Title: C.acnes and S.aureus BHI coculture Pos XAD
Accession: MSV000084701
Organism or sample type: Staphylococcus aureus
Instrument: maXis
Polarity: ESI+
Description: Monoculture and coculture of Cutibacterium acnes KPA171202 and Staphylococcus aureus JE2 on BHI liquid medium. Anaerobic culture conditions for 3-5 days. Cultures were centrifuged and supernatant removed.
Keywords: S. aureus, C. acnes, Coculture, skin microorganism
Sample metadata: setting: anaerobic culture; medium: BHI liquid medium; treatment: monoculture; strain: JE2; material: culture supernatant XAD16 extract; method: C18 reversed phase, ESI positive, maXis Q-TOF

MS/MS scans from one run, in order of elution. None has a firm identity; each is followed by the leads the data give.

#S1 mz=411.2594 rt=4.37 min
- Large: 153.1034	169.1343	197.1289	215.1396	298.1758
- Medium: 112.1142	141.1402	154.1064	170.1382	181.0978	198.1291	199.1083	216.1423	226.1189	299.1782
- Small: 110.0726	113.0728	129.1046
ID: Peaks explained: 215.1396 C10H19N2O3+, 197.1289 C10H17N2O2+, 169.1343 C9H17N2O+, 153.1034 C8H13N2O+. Likely formula C20H34N4O5 ([M+H]+, ion C20H35N4O5+).

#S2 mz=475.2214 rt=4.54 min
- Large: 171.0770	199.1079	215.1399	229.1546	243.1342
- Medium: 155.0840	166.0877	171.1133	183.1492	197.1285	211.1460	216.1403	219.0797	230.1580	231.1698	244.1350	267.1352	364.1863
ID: Fragments: 229.1546 C11H21N2O3+, 215.1399 C10H19N2O3+. Best ion formula, uncertain: C20H35N4O7S+.

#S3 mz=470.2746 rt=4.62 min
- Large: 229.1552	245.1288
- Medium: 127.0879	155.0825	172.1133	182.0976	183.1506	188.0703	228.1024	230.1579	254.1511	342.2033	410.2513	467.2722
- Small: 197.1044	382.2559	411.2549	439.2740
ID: Small ions: 172.1133 C12H14N+, 127.0879 C6H11N2O+. No confident formula. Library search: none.

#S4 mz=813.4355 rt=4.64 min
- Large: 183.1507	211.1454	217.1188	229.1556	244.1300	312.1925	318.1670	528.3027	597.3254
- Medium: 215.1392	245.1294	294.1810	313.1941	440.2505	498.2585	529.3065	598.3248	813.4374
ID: Peaks explained: 318.1670 C13H24N3O6+, 312.1925 C15H26N3O4+, 244.1300 C10H18N3O4+, 229.1556 C11H21N2O3+, 217.1188 C9H17N2O4+, 211.1454 C11H19N2O2+. Likely formula C36H60N8O13 ([M+H]+, ion C36H61N8O13+).

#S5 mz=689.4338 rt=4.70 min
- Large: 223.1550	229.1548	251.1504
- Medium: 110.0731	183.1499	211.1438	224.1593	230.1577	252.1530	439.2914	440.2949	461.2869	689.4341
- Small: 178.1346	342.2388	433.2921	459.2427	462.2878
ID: Peaks explained: 223.1550 C10H23O5+, 183.1499 C10H19N2O+. [M+H]+ of C34H56N8O7; a weak lead is CC(C)CC(NC(=O)C1CCCN1C(=O)C(CC(C)C)NC(=O)C1CCCN1C(=O)C(CC(C)C)NC(=O)C(N)Cc1cnc[nH]1)C(=O)O or something close to it.
Candidates for C34H56N8O7 [M+H]+, with the chance of each: CC(C)CC(NC(=O)C1CCCN1C(=O)C(CC(C)C)NC(=O)C1CCCN1C(=O)C(CC(C)C)NC(=O)C(N)Cc1cnc[nH]1)C(=O)O: 31%; CC(C)CC(N)C(=O)NC(Cc1cnc[nH]1)C(=O)NC(CC(C)C)C(=O)N1CCCC1C(=O)NC(CC(C)C)C(=O)N1CCCC1C(=O)O: 4%; not listed: 65%

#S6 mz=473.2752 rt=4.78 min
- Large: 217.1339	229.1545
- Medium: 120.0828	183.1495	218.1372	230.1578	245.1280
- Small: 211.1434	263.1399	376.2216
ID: Likely formula C25H36N4O5 ([M+H]+, ion C25H37N4O5+).

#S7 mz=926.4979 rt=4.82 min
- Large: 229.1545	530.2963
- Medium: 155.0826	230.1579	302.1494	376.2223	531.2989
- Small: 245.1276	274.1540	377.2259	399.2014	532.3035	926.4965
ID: Likely formula C45H67N9O12 ([M+H]+, ion C45H68N9O12+).

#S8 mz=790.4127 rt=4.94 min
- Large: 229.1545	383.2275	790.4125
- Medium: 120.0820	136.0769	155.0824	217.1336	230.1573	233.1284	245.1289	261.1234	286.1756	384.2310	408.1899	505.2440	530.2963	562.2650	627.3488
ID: Peaks explained: 408.1899 C18H26N5O6+, 245.1289 C14H17N2O2+, 155.0824 C7H11N2O2+, 120.0820 C8H10N+. [M+H]+ of C41H55N7O9; probably CCC(C)C(NC(=O)C1CCCN1C(=O)CNC(=O)C1CCCN1C(=O)C(Cc1ccccc1)NC(=O)C1CCCN1C(=O)C(N)Cc1ccc(O)cc1)C(=O)O or a near isomer.
Candidates for C41H55N7O9 [M+H]+, with the chance of each: CCC(C)C(NC(=O)C1CCCN1C(=O)CNC(=O)C1CCCN1C(=O)C(Cc1ccccc1)NC(=O)C1CCCN1C(=O)C(N)Cc1ccc(O)cc1)C(=O)O: 72%; not listed: 28%

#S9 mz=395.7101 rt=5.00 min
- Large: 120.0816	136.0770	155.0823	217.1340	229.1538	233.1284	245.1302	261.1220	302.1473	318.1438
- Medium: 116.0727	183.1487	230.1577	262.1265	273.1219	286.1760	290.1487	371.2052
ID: Small ions: 136.0770 C8H10NO+, 120.0816 C8H10N+. Possible markers: 136.0770 (tyrosine immonium), 120.0816 (phenylalanine immonium). No confident formula. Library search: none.

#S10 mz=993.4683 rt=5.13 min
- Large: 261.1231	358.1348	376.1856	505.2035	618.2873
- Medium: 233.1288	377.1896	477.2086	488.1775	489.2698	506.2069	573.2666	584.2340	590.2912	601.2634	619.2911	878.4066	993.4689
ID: Fragments: 261.1231 C10H13N8O+, 233.1288 C13H17N2O2+. Likely formula C47H64N10O14 ([M+H]+, ion C47H65N10O14+).

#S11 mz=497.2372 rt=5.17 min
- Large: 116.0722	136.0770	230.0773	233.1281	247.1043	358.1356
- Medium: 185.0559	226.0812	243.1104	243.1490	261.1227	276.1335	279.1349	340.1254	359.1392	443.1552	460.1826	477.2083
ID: Small ions: 136.0770 C8H10NO+, 116.0722 C5H10NO2+. Possible markers: 136.0770 (tyrosine immonium). No confident formula. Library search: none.

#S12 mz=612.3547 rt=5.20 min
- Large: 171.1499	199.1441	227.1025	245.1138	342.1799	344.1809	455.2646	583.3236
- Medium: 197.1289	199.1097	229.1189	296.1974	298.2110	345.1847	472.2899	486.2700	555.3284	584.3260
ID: No confident formula. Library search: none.

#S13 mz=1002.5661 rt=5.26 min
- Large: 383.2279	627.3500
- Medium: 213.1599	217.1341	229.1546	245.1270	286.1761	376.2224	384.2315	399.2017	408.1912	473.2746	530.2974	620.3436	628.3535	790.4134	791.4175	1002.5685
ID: Likely formula C52H75N9O11 ([M+H]+, ion C52H76N9O11+).

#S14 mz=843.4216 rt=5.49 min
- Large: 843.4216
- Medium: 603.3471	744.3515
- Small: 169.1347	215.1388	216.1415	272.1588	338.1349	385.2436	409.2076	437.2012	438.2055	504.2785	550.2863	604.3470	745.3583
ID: Likely formula C38H60N8O12 ([M+Na]+, ion C38H60N8NaO12+). Another ion of the same compound would help confirm this.

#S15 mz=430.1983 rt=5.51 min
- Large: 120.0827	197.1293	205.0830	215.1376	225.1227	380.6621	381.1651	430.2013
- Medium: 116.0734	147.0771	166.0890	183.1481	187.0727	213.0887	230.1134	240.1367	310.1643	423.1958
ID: Small ions: 147.0771 C5H11N2O3+. No confident formula. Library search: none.

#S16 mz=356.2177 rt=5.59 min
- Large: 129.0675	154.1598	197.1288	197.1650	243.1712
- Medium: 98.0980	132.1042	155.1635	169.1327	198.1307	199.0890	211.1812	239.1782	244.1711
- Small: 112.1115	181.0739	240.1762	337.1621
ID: Fragments: 243.1712 C12H23N2O3+, 211.1812 C12H23N2O+, 197.1650 C11H21N2O+, 197.1288 C10H17N2O2+, 154.1598 C10H20N+, 129.0675 C5H9N2O2+. Best ion formula, uncertain: C17H30N3O5+.

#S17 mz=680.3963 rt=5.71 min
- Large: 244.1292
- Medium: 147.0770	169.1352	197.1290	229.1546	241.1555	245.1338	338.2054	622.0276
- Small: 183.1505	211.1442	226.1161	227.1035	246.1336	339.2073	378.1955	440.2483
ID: Assigned ions: 338.2054 C12H28N5O6+, 169.1352 C9H17N2O+, 147.0770 C5H11N2O3+. Likely formula C32H53N7O9 ([M+H]+, ion C32H54N7O9+).

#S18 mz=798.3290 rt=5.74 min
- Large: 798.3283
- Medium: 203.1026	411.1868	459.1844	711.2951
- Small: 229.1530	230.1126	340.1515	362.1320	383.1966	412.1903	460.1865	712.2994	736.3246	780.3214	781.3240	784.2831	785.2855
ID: Peaks explained: 780.3214 C35H47N7NaO12+, 229.1530 C9H22N2NaO3+. Best ion formula, uncertain: C35H49N7NaO13+.

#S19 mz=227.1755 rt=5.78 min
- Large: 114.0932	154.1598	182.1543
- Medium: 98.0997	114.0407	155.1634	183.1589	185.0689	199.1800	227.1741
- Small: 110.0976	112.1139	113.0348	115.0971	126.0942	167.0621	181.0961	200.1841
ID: Best ion formula, uncertain: C12H23N2O2+. The call may need more than this one scan.
Candidates for C12H22N2O2 [M+H]+, with the chance of each: Cyclo(L-leucyl-leucyl), CC(C)CC1NC(=O)C(CC(C)C)NC1=O: 26%; Cyclo-(Leu-Ile), CCC(C)C1N=C(O)C(CC(C)C)N=C1O: 3%; cyclo(L-isoleucyl-isoleucyl), CCC(C)C1NC(=O)C(C(C)CC)NC1=O: 3%; not listed: 68%

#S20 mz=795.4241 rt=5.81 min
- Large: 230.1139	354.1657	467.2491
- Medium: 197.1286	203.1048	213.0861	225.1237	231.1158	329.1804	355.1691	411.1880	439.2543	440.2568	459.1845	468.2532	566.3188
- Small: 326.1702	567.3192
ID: Peaks explained: 230.1139 C9H16N3O4+, 225.1237 C11H17N2O3+. Likely formula C36H58N8O12 ([M+H]+, ion C36H59N8O12+).
Candidates for C36H58N8O12 [M+H]+, with the chance of each: CCC(C)C(NC(=O)C(CCC(=O)O)NC(=O)C(CC(C)C)NC(=O)C1CCC(=O)N1)C(=O)NC(C(=O)N1CCCC1C(=O)NC(CC(N)=O)C(=O)O)C(C)C (in silico): 8%; CCC(C)C(NC(=O)C1CCC(=O)N1)C(=O)NC(CCC(=O)O)C(=O)NC(C(=O)NC(C(=O)N1CCCC1C(=O)NC(CC(N)=O)C(=O)O)C(C)C)C(C)CC (in silico): 3%; not listed: 89%

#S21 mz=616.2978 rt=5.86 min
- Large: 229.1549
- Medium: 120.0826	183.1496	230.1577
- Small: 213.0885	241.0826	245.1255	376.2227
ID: Likely formula C30H41N5O9 ([M+H]+, ion C30H42N5O9+).
Candidates for C30H41N5O9 [M+H]+, with the chance of each: CCC(C)C(NC(=O)C1CCCN1C(=O)C(Cc1ccccc1)NC(=O)C(CCC(=O)O)NC(=O)C1CCC(=O)N1)C(=O)O (in silico): 7%; CC(C)CC(NC(=O)C1CCCN1C(=O)C(Cc1ccccc1)NC(=O)C(CCC(=O)O)NC(=O)C1CCC(=O)N1)C(=O)O (in silico): 4%; not listed: 89%

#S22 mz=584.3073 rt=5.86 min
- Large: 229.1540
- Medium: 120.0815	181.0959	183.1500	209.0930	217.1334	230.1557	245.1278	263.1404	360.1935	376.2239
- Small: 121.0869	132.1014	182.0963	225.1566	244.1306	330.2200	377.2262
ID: Assigned ions: 263.1404 C14H19N2O3+, 183.1500 C10H19N2O+, 120.0815 C8H10N+. Likely formula C30H41N5O7 ([M+H]+, ion C30H42N5O7+).

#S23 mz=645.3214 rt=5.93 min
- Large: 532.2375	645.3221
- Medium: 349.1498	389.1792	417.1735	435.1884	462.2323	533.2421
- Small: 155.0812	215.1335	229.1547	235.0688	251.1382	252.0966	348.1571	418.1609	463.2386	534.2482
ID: Assigned ions: 532.2375 C23H35N5NaO8+, 251.1382 C11H20N2NaO3+. Likely formula C29H46N6O9 ([M+Na]+, ion C29H46N6NaO9+).

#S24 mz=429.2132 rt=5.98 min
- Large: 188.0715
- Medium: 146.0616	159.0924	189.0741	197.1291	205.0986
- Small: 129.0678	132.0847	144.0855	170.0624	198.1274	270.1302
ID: Peaks explained: 197.1291 C10H17N2O2+, 188.0715 C11H10NO2+, 146.0616 C9H8NO+. Likely formula C22H28N4O5 ([M+H]+, ion C22H29N4O5+).

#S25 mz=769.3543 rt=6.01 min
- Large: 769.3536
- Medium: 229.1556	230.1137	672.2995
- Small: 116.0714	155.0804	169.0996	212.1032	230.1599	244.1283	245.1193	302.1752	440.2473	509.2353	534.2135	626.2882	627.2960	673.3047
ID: Likely formula C39H50N6O9 ([M+Na]+, ion C39H50N6NaO9+). Another ion of the same compound would help confirm this.
